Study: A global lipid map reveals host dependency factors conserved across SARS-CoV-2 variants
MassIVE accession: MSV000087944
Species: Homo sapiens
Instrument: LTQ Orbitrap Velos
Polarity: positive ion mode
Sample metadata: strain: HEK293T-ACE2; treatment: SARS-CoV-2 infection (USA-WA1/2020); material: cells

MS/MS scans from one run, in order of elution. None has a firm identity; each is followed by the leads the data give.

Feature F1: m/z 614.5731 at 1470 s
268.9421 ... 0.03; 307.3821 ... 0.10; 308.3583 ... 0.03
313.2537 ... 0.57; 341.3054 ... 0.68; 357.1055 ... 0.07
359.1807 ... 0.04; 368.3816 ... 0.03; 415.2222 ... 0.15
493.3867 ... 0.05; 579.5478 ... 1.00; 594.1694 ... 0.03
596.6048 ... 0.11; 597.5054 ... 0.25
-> Ion formula probably C37H76NO5+.

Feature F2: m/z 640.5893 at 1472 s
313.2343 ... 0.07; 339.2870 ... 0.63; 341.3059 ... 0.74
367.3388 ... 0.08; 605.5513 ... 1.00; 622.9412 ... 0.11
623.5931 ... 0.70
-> C39H78NO5+; most likely C39H74O5 as [M+NH4]+. No structure assigned. This scan alone may not settle the call.
Peaks: 341.3059 C21H41O3+; 605.5513 C39H73O4+

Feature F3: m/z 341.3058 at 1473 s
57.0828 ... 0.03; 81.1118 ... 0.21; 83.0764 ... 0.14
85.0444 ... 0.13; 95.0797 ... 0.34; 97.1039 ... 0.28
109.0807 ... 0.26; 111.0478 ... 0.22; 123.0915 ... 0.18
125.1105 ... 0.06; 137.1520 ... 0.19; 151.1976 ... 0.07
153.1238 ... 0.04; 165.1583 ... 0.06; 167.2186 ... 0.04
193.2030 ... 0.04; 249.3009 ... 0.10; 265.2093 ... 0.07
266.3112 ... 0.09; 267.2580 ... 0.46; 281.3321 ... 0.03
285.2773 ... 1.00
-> Ion formula C21H41O3+; adduct and structure open. This scan alone may not settle the call. Some main peaks are unassigned, so the spectrum may be mixed.

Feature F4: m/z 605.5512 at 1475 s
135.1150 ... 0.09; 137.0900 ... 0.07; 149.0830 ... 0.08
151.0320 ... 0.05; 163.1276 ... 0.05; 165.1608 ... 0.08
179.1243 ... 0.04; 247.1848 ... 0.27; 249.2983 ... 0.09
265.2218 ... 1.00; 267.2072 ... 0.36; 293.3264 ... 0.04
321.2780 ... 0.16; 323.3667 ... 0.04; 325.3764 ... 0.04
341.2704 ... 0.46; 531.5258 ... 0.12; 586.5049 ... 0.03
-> Ion formula probably C39H73O4+. Some main peaks are unassigned, so the spectrum may be mixed.

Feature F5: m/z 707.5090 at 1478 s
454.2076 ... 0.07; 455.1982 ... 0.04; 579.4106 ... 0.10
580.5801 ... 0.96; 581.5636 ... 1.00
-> Ion formula probably C45H70O4P+. What was isolated is the M+2 isotope of that ion.

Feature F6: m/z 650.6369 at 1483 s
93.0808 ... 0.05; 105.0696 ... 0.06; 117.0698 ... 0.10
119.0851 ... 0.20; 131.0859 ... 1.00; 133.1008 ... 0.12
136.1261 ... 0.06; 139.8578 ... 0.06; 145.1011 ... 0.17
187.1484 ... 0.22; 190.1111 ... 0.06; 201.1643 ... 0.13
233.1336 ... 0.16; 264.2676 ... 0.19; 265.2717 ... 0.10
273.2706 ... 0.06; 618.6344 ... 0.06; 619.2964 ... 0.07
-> Ion formula C42H82NO3+; adduct and structure open. What was isolated is the M+2 isotope of that ion.

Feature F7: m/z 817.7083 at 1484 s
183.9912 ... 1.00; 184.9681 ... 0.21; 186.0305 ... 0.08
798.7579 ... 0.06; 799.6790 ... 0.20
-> Ion formula probably C47H96N2O6P+. What was isolated is the M+2 isotope of that ion.

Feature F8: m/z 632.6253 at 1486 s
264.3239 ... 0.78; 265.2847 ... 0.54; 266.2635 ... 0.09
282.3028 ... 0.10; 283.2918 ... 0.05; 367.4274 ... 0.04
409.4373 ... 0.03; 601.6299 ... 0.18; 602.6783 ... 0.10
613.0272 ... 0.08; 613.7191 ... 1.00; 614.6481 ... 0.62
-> Ion formula probably C42H80NO2+. What was isolated is the M+2 isotope of that ion.

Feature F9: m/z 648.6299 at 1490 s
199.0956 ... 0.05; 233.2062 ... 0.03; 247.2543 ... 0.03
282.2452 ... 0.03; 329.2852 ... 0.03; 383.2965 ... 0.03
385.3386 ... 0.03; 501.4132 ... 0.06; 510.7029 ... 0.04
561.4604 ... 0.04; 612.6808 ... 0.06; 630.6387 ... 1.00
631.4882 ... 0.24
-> Ion formula C42H82NO3+; adduct and structure open. This scan alone may not settle the call. Some main peaks are unassigned, so the spectrum may be mixed.

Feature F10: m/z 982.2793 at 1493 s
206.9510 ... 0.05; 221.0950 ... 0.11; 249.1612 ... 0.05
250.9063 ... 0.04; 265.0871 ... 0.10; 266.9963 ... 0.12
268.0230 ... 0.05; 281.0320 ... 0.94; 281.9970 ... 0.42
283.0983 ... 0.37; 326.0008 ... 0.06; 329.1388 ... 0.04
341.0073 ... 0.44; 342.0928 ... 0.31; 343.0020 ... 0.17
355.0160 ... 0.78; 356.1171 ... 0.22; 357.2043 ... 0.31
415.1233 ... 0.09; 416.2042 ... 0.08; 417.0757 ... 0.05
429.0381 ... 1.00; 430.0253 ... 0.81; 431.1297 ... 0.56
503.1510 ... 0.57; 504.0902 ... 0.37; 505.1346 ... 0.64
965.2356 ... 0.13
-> Reads as siloxane background ion. This scan alone may not settle the call.

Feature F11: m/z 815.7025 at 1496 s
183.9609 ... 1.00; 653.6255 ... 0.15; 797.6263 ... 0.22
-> Ion formula C47H96N2O6P+; adduct and structure open. This scan alone may not settle the call. Some main peaks are unassigned, so the spectrum may be mixed.

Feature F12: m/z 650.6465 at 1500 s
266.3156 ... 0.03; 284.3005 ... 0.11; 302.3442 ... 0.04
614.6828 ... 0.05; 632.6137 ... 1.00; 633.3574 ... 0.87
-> Ion formula C42H84NO3+; adduct and structure open. This scan alone may not settle the call.

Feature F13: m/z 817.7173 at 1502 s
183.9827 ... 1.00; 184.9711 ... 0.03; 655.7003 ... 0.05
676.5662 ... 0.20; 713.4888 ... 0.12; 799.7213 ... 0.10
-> Ion formula probably C47H98N2O6P+. This scan alone may not settle the call. Some main peaks are unassigned, so the spectrum may be mixed.

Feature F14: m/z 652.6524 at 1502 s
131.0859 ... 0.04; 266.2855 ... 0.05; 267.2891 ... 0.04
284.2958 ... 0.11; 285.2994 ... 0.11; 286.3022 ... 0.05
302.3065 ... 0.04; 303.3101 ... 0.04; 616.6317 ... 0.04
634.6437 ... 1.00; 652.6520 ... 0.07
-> Ion formula C42H84NO3+; adduct and structure open. What was isolated is the M+2 isotope of that ion.

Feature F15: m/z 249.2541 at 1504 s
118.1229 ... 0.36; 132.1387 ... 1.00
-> By mass alone: 132.1387 C7H18NO+, 118.1229 C6H16NO+. Formula: undetermined. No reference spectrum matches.

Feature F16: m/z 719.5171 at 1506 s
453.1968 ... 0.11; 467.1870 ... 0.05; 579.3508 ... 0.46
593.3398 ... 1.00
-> Ion formula probably C46H72O4P+. This scan alone may not settle the call. Some main peaks are unassigned, so the spectrum may be mixed.

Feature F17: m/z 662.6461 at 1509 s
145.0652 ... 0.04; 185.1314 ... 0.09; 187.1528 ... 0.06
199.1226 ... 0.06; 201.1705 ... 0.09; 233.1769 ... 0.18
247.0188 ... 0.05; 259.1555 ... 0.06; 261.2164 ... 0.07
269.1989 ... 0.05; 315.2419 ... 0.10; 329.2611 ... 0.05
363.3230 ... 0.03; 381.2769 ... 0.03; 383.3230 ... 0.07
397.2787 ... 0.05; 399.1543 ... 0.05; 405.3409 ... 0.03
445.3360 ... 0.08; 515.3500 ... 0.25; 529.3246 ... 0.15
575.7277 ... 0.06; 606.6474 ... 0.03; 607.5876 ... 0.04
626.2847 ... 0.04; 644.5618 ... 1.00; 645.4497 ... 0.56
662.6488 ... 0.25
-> Ion formula probably C43H84NO3+. This scan alone may not settle the call. Some main peaks are unassigned, so the spectrum may be mixed.

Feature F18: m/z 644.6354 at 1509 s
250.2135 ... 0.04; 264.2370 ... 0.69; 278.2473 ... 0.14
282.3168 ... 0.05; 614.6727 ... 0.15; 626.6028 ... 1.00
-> C43H82NO2+; most likely C43H83NO3 as [M+H-H2O]+. No structure assigned. This scan alone may not settle the call.
Peaks: 282.3168 C19H40N+; 626.6028 C43H78O2+•

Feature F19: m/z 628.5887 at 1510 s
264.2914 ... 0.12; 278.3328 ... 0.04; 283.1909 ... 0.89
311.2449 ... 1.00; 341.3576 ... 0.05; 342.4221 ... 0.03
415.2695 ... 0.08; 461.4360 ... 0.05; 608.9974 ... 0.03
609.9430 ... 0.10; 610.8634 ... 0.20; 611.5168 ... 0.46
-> Ion formula probably C38H78NO5+.
